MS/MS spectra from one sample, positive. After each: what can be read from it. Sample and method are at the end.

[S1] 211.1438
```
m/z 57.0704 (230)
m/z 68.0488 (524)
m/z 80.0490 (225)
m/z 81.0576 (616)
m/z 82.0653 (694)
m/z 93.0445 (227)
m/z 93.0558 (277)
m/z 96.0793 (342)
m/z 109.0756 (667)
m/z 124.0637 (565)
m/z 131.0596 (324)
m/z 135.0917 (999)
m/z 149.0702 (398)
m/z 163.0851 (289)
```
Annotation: Likely formula C11H18N2O2 ([M+H]+, ion C11H19N2O2+). This scan alone may not settle the call. RT = 5.5 min

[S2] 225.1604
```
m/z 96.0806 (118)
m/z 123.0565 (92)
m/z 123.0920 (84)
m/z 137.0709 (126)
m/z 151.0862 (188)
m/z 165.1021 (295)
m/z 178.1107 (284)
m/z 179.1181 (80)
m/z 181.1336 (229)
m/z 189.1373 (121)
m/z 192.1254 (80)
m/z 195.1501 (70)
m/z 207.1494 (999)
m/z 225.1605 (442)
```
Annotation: Precursor loses H2O to 207.1494. Likely formula C12H20N2O2 ([M+H]+, ion C12H21N2O2+). This scan alone may not settle the call. RT = 5.5 min

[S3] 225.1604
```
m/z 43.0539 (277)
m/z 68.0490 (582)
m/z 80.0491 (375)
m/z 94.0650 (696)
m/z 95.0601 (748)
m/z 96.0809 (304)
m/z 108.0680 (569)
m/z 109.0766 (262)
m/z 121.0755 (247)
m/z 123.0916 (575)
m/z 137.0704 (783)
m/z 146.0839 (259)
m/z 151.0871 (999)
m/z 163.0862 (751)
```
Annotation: Likely formula C12H20N2O2 ([M+H]+, ion C12H21N2O2+). RT = 5.5 min

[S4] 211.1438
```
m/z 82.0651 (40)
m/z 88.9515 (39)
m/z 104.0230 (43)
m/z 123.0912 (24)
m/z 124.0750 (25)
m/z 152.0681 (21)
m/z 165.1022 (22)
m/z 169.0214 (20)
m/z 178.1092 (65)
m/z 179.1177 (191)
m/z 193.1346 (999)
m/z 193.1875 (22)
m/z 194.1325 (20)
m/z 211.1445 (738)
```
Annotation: Precursor loses CH4O to 179.1177. Ion formula C11H19N2O2+; adduct and structure open. RT = 5.5 min

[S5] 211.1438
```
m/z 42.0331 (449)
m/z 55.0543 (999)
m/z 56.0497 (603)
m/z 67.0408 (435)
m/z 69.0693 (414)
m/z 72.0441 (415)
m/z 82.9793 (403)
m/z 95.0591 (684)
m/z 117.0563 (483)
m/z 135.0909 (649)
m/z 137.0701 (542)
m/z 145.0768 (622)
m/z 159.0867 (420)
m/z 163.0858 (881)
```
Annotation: Best ion formula, uncertain: C11H19N2O2+. RT = 5.5 min

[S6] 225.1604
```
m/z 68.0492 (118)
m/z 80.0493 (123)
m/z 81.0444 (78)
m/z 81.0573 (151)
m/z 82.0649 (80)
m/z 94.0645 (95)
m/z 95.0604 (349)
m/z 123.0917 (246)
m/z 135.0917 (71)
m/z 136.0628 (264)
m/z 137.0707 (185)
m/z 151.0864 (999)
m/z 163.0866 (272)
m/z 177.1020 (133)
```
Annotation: Likely formula C12H20N2O2 ([M+H]+, ion C12H21N2O2+). RT = 5.6 min

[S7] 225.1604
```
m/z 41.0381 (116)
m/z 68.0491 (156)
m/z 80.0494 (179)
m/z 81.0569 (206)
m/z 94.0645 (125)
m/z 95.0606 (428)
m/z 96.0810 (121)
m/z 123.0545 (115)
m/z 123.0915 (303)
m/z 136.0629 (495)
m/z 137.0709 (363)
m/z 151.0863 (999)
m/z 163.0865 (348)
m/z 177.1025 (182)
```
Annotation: Likely formula C12H20N2O2 ([M+H]+, ion C12H21N2O2+). RT = 5.6 min

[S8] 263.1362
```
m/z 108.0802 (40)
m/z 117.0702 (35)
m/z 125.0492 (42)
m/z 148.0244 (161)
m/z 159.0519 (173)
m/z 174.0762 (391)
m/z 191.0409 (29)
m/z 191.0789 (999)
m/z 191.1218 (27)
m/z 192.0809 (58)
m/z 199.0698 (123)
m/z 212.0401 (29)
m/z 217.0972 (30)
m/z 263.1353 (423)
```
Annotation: Best ion formula, uncertain: C12H20N2NaO3+. RT = 5.7 min.
Candidates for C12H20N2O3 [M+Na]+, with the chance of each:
- CCC(C)(O)c1cnc(CC(C)C)c(=O)n1O 10%
- other 90%

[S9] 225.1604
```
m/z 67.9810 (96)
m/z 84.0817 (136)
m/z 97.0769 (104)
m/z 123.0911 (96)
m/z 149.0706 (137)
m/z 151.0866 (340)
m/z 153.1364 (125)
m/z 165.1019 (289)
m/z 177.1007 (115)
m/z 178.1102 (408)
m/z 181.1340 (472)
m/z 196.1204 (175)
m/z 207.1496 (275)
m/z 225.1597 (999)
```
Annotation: Precursor loses H2O to 207.1496. Likely formula C12H20N2O2 ([M+H]+, ion C12H21N2O2+). This scan alone may not settle the call. RT = 5.7 min

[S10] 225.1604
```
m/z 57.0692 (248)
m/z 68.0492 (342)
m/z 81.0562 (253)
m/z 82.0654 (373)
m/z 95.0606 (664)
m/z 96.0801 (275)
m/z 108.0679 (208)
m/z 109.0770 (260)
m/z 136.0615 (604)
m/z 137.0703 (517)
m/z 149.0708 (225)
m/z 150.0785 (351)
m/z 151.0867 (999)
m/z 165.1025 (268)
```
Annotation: Likely formula C12H20N2O2 ([M+H]+, ion C12H21N2O2+). RT = 5.7 min

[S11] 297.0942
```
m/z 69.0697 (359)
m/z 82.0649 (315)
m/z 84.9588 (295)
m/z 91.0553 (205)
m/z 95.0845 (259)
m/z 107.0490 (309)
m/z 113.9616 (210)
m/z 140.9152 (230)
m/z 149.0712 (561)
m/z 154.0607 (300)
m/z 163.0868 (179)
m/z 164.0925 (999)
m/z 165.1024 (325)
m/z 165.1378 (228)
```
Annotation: Best ion formula, uncertain: C12H18NaO7+. This ion alone may not settle the call. Much of the strong signal is not assigned to this ion. RT = 5.7 min

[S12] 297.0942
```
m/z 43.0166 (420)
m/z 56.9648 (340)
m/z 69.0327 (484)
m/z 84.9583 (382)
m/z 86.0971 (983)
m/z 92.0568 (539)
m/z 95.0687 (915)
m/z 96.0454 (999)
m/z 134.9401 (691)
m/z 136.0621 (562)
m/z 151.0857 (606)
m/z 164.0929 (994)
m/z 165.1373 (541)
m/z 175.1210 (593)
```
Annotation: No confident formula. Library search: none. RT = 5.8 min

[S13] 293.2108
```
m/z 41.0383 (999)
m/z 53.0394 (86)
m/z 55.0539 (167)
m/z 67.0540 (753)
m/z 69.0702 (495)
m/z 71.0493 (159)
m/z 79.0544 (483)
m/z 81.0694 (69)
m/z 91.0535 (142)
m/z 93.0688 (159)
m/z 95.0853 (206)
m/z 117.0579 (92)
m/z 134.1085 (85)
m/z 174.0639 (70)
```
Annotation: Assigned ions: 95.0853 C7H11+, 79.0544 C6H7+, 69.0702 C5H9+, 67.0540 C5H7+, 55.0539 C4H7+, 41.0383 C3H5+. Likely formula C18H28O3 ([M+H]+, ion C18H29O3+). RT = 5.8 min

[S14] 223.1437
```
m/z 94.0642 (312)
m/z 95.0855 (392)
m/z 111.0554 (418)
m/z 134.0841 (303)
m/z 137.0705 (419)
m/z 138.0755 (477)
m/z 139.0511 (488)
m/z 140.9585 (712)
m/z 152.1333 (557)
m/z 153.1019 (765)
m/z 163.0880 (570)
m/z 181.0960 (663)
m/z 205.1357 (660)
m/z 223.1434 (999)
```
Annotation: Precursor loses C3H6 to 181.0960. Main product ions: 181.0960 C9H13N2O2+, 153.1019 C8H13N2O+, 137.0705 C7H9N2O+, 111.0554 C5H7N2O+, 95.0855 C7H11+, 94.0642 C6H8N+. Ion formula C12H19N2O2+; adduct and structure open. RT = 5.8 min

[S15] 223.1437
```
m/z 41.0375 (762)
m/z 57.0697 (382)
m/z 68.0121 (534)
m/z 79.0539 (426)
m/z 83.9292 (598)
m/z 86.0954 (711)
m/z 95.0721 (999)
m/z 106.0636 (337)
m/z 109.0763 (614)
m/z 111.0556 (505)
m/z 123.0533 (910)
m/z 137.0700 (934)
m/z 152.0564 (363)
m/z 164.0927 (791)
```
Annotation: Fragments: 137.0700 C7H9N2O+, 41.0375 C3H5+. Best ion formula, uncertain: C12H19N2O2+. RT = 5.8 min

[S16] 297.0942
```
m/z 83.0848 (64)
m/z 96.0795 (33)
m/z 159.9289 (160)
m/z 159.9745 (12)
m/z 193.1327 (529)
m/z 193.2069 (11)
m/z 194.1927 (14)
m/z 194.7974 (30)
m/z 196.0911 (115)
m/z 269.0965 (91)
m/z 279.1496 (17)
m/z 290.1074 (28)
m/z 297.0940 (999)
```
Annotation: Best ion formula, uncertain: C12H18NaO7+. This ion alone may not settle the call. RT = 5.8 min

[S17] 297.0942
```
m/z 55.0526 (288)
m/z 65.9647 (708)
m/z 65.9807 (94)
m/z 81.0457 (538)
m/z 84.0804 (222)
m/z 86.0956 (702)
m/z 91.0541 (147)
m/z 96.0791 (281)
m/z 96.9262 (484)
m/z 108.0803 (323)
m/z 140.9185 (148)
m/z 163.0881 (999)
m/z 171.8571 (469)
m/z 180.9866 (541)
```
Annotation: By mass alone: 108.0803 C7H10N+, 91.0541 C7H7+, 86.0956 C5H12N+, 84.0804 C5H10N+. Often a marker: 86.0956 (leucine or isoleucine immonium), 84.0804 (lysine or pipecolate immonium); isomers are possible. No confident formula. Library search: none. RT = 5.8 min

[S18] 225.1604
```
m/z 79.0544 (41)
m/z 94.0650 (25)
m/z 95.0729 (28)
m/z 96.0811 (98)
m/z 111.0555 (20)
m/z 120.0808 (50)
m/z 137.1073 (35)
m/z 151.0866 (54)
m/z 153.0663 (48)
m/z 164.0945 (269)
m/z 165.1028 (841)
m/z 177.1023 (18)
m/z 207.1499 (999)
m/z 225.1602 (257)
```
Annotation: Precursor loses H2O to 207.1499. Assigned ions: 165.1028 C9H13N2O+, 151.0866 C8H11N2O+, 120.0808 C8H10N+, 96.0811 C6H10N+. Likely formula C12H20N2O2 ([M+H]+, ion C12H21N2O2+). Class: Diazines. RT = 5.8 min.
Candidates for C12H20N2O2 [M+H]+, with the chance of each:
- 6-(2-hydroxybutan-2-yl)-3-(2-methylpropyl)-1H-pyrazin-2-one, CCC(C)(O)c1cnc(CC(C)C)c(=O)[nH]1 24%
- Neoaspergillic acid, CC(C)Cc1ncc(CC(C)C)[n+]([O-])c1O 5%
- Aspergillic acid, CCC(C)c1cnc(CC(C)C)c(=O)n1O 4%
- other 67%

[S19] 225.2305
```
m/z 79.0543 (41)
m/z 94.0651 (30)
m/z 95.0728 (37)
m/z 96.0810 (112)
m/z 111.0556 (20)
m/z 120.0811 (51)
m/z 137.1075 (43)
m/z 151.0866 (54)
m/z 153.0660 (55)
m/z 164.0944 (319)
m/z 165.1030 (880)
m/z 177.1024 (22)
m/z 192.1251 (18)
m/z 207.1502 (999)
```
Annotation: No confident formula. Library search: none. RT = 5.8 min

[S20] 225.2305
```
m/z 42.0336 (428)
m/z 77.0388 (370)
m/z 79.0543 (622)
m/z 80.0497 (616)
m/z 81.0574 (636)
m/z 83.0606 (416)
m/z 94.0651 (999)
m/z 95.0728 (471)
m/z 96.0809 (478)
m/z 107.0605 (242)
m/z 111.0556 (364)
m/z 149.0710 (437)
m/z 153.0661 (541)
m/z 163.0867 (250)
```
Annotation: By mass alone: 42.0336 C2H4N+. No confident formula. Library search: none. RT = 5.8 min

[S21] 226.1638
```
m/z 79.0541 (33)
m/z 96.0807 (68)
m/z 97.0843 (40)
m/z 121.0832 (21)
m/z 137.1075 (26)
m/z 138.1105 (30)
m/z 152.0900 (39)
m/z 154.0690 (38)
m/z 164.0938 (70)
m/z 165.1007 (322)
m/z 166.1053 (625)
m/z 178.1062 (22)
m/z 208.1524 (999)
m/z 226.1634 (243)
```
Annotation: Precursor loses H2O to 208.1524. Ion formula C12H21N2O2+; adduct and structure open. What was isolated is the M+1 isotope of that ion. RT = 5.9 min

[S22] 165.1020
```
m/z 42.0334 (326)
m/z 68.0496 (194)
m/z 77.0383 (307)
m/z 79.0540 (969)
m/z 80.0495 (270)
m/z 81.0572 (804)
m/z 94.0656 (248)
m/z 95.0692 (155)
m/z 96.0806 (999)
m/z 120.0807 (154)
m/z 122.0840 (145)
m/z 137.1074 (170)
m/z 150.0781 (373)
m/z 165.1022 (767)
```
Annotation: Precursor loses CO to 137.1074, CH3NO to 120.0807. Likely formula C9H12N2O ([M+H]+, ion C9H13N2O+). RT = 5.9 min

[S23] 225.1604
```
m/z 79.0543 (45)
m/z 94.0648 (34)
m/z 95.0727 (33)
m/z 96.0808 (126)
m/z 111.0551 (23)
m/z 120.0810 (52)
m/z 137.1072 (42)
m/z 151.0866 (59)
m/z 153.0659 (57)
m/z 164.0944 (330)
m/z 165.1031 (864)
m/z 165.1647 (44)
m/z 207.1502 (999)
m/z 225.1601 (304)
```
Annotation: Precursor loses H2O to 207.1502. Likely formula C12H20N2O2 ([M+H]+, ion C12H21N2O2+). RT = 5.9 min

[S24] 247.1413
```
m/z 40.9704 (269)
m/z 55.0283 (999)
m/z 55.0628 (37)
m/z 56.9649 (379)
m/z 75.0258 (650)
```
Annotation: Ion formula C12H20N2NaO2+; adduct and structure open. This ion alone may not settle the call. Much of the strong signal is not assigned to this ion. RT = 5.9 min

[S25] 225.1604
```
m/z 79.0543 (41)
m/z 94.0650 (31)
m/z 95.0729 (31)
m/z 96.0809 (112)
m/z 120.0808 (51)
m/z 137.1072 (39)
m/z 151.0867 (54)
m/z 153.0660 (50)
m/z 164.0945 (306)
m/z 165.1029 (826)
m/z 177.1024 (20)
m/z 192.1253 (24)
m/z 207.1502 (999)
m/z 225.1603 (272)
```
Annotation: Precursor loses H2O to 207.1502. Fragments: 153.0660 C7H9N2O2+, 151.0867 C8H11N2O+, 120.0808 C8H10N+, 96.0809 C6H10N+. Likely formula C12H20N2O2 ([M+H]+, ion C12H21N2O2+). RT = 5.9 min

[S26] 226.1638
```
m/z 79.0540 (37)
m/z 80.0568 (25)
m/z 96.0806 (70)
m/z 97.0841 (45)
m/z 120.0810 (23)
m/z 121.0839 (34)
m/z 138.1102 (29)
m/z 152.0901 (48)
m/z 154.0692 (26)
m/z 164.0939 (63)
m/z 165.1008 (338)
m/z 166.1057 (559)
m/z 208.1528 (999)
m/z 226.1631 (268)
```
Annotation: Precursor loses H2O to 208.1528. Ion formula C12H21N2O2+; adduct and structure open. What was isolated is the M+1 isotope of that ion. RT = 5.9 min

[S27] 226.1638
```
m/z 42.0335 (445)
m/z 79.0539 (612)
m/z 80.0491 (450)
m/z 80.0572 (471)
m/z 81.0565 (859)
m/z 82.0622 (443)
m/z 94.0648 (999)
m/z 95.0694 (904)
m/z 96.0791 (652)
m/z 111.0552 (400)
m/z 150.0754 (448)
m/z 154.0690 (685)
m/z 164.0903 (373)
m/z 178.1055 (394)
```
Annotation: Best ion formula, uncertain: C12H21N2O2+. What was isolated is the M+1 isotope of that ion. RT = 5.9 min

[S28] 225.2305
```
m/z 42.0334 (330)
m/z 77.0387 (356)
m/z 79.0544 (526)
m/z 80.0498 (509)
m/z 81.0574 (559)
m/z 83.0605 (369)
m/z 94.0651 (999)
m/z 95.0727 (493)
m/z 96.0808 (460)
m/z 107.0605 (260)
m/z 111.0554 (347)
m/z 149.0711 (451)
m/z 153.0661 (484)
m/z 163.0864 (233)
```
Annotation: By mass alone: 42.0334 C2H4N+. No confident formula. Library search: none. RT = 5.9 min

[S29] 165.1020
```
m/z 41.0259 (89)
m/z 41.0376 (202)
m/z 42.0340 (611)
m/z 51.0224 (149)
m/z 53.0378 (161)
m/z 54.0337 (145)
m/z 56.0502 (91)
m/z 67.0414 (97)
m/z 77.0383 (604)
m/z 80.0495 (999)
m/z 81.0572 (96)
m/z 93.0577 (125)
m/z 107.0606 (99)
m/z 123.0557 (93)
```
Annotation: Main product ions: 80.0495 C5H6N+, 77.0383 C6H5+, 42.0340 C2H4N+. Likely formula C9H12N2O ([M+H]+, ion C9H13N2O+). RT = 5.9 min

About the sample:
Organism or sample type: Aspergillus section Flavi
Instrument: Agilent Quadrupole Time-of-Flight LC/MS
Medium: Czapek yeast agar (CYA)
Time: 7 days
Extract: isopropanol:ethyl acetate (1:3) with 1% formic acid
Material: agar culture plugs
Project: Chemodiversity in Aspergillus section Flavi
